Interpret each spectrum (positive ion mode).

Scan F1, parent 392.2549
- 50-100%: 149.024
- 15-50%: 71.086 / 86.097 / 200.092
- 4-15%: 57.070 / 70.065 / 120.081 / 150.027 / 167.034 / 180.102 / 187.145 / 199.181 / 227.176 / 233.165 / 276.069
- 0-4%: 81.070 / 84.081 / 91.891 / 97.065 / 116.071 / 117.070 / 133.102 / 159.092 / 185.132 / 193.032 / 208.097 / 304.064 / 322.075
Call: Tentatively Leu-Leu-Phe, CC(C)CC(N)C(=O)NC(CC(C)C)C(=O)NC(Cc1ccccc1)C(=O)O or a related isomer (C21H33N3O4, [M+H]+). This scan alone may not settle the call. Retention time: 3.1 min.
Possible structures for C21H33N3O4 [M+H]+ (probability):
  Leu-Leu-Phe, CC(C)CC(N)C(=O)NC(CC(C)C)C(=O)NC(Cc1ccccc1)C(=O)O 0.09
  Leu-Ile-Phe, CCC(C)C(NC(=O)C(N)CC(C)C)C(=O)NC(Cc1ccccc1)C(=O)O 0.03
  not listed 0.88
Peak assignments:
  m/z 233.165 C14H21N2O+
  m/z 227.176 C12H23N2O2+
  m/z 200.092 C9H14NO4+
  m/z 199.181 C11H23N2O+
  m/z 187.145 C9H19N2O2+
  m/z 180.102 C10H14NO2+
  m/z 167.034 C8H7O4+
  m/z 149.024 C8H5O3+
  m/z 120.081 C8H10N+
  m/z 86.097 C5H12N+
  m/z 71.086 C5H11+
  m/z 70.065 C4H8N+
  m/z 57.070 C4H9+

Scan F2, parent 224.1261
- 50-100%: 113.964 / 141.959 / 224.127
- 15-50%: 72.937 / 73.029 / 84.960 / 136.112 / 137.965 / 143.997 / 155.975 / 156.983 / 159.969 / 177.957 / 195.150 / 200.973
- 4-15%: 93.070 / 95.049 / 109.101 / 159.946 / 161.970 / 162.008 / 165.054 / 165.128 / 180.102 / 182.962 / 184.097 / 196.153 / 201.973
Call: The ion is C10H19NNaO3+. This ion alone may not settle the call. Some main peaks are unassigned, so the spectrum may be mixed. Retention time: 3.1 min.

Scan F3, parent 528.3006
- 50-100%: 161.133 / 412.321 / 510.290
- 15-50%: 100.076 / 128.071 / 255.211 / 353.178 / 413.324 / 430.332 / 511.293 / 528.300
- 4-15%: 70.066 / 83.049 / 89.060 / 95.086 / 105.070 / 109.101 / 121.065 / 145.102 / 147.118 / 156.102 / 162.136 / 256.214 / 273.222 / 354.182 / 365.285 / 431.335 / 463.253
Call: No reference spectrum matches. No confident formula. Neutral losses: H2O to 510.290. By mass alone: 161.133 C12H17+, 156.102 C8H14NO2+, 147.118 C11H15+, 145.102 C11H13+, 128.071 C6H10NO2+, 121.065 C8H9O+, 100.076 C5H10NO+, 95.086 C7H11+, 89.060 C4H9O2+, 83.049 C5H7O+, 70.066 C4H8N+. Retention time: 3.2 min.

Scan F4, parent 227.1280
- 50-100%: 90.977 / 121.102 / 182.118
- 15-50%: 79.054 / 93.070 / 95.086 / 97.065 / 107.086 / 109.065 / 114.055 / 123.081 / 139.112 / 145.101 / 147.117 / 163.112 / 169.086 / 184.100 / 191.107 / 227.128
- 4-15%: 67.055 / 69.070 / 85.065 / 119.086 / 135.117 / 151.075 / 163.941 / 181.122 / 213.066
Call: C12H19O4+; most likely C12H18O4 as [M+H]+. No structure assigned. Retention time: 3.1 min.
Peak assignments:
  m/z 227.128 C12H19O4+ precursor
  m/z 191.107 C12H15O2+ loss of 2 H2O
  m/z 181.122 C11H17O2+ loss of CH2O2
  m/z 169.086 C9H13O3+ loss of C3H6O
  m/z 163.112 C11H15O+ loss of CH2O2 + H2O
  m/z 151.075 C9H11O2+ loss of C3H8O2
  m/z 147.117 C11H15+ loss of CH4O4
  m/z 145.101 C11H13+ loss of CH6O4
  m/z 139.112 C9H15O+ loss of C3H4O3
  m/z 135.117 C10H15+ loss of C2H4O4
  m/z 123.081 C8H11O+
  m/z 121.102 C9H13+
  m/z 119.086 C9H11+
  m/z 109.065 C7H9O+
  m/z 107.086 C8H11+
  m/z 97.065 C6H9O+
  m/z 95.086 C7H11+
  m/z 93.070 C7H9+
  m/z 85.065 C5H9O+
  m/z 79.054 C6H7+
  m/z 69.070 C5H9+
  m/z 67.055 C5H7+

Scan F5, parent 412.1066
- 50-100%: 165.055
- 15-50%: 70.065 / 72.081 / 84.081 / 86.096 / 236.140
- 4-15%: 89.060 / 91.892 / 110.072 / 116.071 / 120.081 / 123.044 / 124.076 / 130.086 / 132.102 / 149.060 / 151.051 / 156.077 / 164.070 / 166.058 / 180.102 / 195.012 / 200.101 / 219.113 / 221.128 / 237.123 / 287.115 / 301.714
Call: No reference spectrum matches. No confident formula. By mass alone: 156.077 C6H10N3O2+, 132.102 C6H14NO2+, 124.076 C7H10NO+, 123.044 C7H7O2+, 120.081 C8H10N+, 116.071 C5H10NO2+, 110.072 C5H8N3+, 89.060 C4H9O2+, 86.096 C5H12N+, 84.081 C5H10N+, 72.081 C4H10N+, 70.065 C4H8N+. Retention time: 2.9 min.

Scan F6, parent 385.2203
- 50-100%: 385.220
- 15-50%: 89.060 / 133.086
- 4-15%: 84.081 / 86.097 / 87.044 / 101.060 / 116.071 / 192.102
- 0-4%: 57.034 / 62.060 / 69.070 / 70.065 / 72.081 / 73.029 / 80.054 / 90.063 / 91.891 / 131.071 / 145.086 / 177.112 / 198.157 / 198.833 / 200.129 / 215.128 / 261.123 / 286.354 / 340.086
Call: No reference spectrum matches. No confident formula. By mass alone: 145.086 C7H13O3+, 133.086 C6H13O3+, 116.071 C5H10NO2+, 101.060 C5H9O2+, 89.060 C4H9O2+, 87.044 C4H7O2+, 86.097 C5H12N+, 84.081 C5H10N+, 72.081 C4H10N+, 70.065 C4H8N+, 62.060 C2H8NO+. Retention time: 2.8 min.

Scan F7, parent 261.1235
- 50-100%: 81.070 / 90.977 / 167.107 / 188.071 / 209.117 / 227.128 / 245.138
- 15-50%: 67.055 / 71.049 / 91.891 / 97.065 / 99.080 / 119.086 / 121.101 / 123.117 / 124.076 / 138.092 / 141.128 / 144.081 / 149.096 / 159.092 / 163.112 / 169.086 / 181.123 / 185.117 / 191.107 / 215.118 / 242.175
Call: C14H17N2O3+; most likely C14H16N2O3 as [M+H]+. No structure assigned. This scan alone may not settle the call. Retention time: 3.2 min.
Peak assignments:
  m/z 215.118 C13H15N2O+ loss of CH2O2
  m/z 191.107 C12H15O2+ loss of C2H2N2O
  m/z 188.071 C11H10NO2+ loss of C3H7NO
  m/z 169.086 C9H13O3+ loss of C5H4N2
  m/z 167.107 C10H15O2+ loss of C4H2N2O
  m/z 163.112 C11H15O+ loss of C3H2N2O2
  m/z 159.092 C10H11N2+
  m/z 149.096 C10H13O+
  m/z 144.081 C10H10N+
  m/z 138.092 C8H12NO+
  m/z 124.076 C7H10NO+
  m/z 121.101 C9H13+
  m/z 119.086 C9H11+
  m/z 99.080 C6H11O+
  m/z 97.065 C6H9O+
  m/z 81.070 C6H9+
  m/z 71.049 C4H7O+
  m/z 67.055 C5H7+

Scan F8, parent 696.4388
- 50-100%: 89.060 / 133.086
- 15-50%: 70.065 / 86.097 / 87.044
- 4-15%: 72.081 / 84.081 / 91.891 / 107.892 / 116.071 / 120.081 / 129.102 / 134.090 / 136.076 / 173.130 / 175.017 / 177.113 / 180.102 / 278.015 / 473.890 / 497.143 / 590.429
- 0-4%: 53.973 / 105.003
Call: [M+NH4]+ of C30H62O16; best candidate, uncertain: HO-PEG15-OH, OCCOCCOCCOCCOCCOCCOCCOCCOCCOCCOCCOCCOCCOCCOCCO. Retention time: 2.9 min.
Possible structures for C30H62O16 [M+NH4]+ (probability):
  HO-PEG15-OH, OCCOCCOCCOCCOCCOCCOCCOCCOCCOCCOCCOCCOCCOCCOCCO 0.68
  not listed 0.32
Peak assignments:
  m/z 278.015 C8H8NO10+
  m/z 180.102 C10H14NO2+
  m/z 177.113 C8H17O4+
  m/z 133.086 C6H13O3+
  m/z 89.060 C4H9O2+
  m/z 87.044 C4H7O2+

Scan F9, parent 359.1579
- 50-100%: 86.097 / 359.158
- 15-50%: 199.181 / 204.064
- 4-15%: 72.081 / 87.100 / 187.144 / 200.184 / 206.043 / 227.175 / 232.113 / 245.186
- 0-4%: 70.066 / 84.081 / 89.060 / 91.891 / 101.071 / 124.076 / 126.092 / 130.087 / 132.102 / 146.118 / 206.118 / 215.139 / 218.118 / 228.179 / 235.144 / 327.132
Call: C17H24N2NaO5+; most likely C17H24N2O5 as [M+Na]+. No structure assigned. Retention time: 3.0 min.
Peak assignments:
  m/z 359.158 C17H24N2NaO5+ precursor
  m/z 206.043 C8H9NNaO4+
  m/z 204.064 C9H11NNaO3+
  m/z 187.144 C9H19N2O2+
  m/z 86.097 C5H12N+
  m/z 72.081 C4H10N+

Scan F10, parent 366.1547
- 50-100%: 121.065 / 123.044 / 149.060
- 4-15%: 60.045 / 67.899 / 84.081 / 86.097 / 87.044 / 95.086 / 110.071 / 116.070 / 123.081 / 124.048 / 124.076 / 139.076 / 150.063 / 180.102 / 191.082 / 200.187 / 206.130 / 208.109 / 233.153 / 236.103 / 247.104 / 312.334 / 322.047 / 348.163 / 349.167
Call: C18H24NO7+; most likely C18H20O7 as [M+NH4]+. No structure assigned. Retention time: 3.0 min.
Peak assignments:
  m/z 233.153 C15H21O2+
  m/z 180.102 C10H14NO2+
  m/z 149.060 C9H9O2+
  m/z 139.076 C8H11O2+
  m/z 123.081 C8H11O+
  m/z 123.044 C7H7O2+
  m/z 121.065 C8H9O+
  m/z 95.086 C7H11+
  m/z 87.044 C4H7O2+

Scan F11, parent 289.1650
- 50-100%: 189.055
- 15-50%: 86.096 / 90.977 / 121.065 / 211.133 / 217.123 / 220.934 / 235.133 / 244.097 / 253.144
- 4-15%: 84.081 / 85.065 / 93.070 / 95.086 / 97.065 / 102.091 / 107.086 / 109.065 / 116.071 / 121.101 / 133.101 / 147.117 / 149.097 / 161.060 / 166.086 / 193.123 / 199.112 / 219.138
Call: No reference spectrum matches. No confident formula. Neutral losses: 2 H2O to 253.144, 3 H2O to 235.133. By mass alone: 121.101 C9H13+, 116.071 C5H10NO2+, 109.065 C7H9O+, 107.086 C8H11+, 102.091 C5H12NO+, 97.065 C6H9O+, 95.086 C7H11+, 93.070 C7H9+, 86.096 C5H12N+, 85.065 C5H9O+, 84.081 C5H10N+. Retention time: 3.0 min.

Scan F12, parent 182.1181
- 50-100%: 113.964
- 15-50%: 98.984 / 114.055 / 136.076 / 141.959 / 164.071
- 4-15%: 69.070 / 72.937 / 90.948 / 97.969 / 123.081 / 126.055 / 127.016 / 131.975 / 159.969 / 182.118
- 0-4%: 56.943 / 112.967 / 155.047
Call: The ion is C10H16NO2+. May be an in-source fragment. Some main peaks are unassigned, so the spectrum may be mixed. Retention time: 3.1 min.

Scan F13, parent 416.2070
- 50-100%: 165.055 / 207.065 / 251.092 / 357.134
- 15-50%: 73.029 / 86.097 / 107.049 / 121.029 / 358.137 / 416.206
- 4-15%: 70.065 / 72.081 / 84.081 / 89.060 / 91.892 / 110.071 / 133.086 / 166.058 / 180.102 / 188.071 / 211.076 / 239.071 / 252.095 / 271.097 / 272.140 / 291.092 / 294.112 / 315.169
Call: Best ion formula, uncertain: C23H30NO6+. Retention time: 3.1 min.
Peak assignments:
  m/z 416.206 C23H30NO6+ precursor
  m/z 357.134 C20H21O6+ loss of C3H9N
  m/z 271.097 C16H15O4+
  m/z 251.092 C13H15O5+
  m/z 239.071 C15H11O3+
  m/z 211.076 C14H11O2+
  m/z 207.065 C11H11O4+
  m/z 188.071 C11H10NO2+
  m/z 180.102 C10H14NO2+
  m/z 165.055 C9H9O3+
  m/z 121.029 C7H5O2+
  m/z 107.049 C7H7O+
  m/z 86.097 C5H12N+
  m/z 84.081 C5H10N+
  m/z 73.029 C3H5O2+
  m/z 72.081 C4H10N+
  m/z 70.065 C4H8N+

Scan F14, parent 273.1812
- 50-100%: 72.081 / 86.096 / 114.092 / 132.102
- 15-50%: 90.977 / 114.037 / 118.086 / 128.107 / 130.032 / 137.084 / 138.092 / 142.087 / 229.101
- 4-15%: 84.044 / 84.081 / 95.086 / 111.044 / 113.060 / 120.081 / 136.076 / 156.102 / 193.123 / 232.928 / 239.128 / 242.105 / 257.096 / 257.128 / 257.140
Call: C13H25N2O4+; most likely C13H24N2O4 as [M+H]+. No structure assigned. Retention time: 2.9 min.
Possible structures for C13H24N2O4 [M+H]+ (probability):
  CC(=O)NC(C(=O)NC(CC(C)C)C(=O)O)C(C)C 0.19
  not listed 0.81
Peak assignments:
  m/z 193.123 C12H17O2+ loss of CH8N2O2
  m/z 156.102 C8H14NO2+
  m/z 142.087 C7H12NO2+
  m/z 138.092 C8H12NO+
  m/z 137.084 C8H11NO+•
  m/z 136.076 C8H10NO+
  m/z 132.102 C6H14NO2+
  m/z 128.107 C7H14NO+
  m/z 120.081 C8H10N+
  m/z 118.086 C5H12NO2+
  m/z 114.092 C6H12NO+
  m/z 113.060 C6H9O2+
  m/z 111.044 C6H7O2+
  m/z 95.086 C7H11+
  m/z 86.096 C5H12N+
  m/z 84.081 C5H10N+
  m/z 84.044 C4H6NO+
  m/z 72.081 C4H10N+

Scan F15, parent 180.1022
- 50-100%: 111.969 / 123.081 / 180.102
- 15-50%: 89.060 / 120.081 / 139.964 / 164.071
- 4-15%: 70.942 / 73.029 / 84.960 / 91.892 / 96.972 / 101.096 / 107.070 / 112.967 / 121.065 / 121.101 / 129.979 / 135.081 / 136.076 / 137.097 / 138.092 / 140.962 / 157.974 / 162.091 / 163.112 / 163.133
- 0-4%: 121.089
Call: The ion is C10H14NO2+. Retention time: 3.0 min.
Peak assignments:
  m/z 180.102 C10H14NO2+ precursor
  m/z 164.071 C9H10NO2+ loss of CH4
  m/z 162.091 C10H12NO+ loss of H2O
  m/z 138.092 C8H12NO+ loss of C2H2O
  m/z 137.097 C9H13O+ loss of HNCO
  m/z 136.076 C8H10NO+ loss of C2H4O
  m/z 135.081 C9H11O+ loss of CH3NO
  m/z 123.081 C8H11O+ loss of C2H3NO
  m/z 121.101 C9H13+ loss of CHNO2
  m/z 121.065 C8H9O+ loss of C2H5NO
  m/z 120.081 C8H10N+ loss of C2H4O2
  m/z 73.029 C3H5O2+

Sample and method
Organism or sample type: Homo sapiens
Mass spectrometer: Q Exactive
Study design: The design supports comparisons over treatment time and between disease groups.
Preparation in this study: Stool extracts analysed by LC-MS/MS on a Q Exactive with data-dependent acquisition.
Sample metadata: time: week 14; material: feces; clinical group: ulcerative colitis
Study: Untargeted Metabolomics Samples UCSD
